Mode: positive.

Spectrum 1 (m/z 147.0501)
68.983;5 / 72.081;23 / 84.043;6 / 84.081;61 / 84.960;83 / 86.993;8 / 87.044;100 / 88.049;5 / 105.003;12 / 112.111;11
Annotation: Precursor loses C3H6 to 105.003. Observed at 15 s.

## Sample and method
Organism: Acinonyx jubatus
Mass spectrometer: maXis
This injection: method: C18 positive ESI maXis; treatment: original diet (Special Beef); material: feces; health: healthy
Title: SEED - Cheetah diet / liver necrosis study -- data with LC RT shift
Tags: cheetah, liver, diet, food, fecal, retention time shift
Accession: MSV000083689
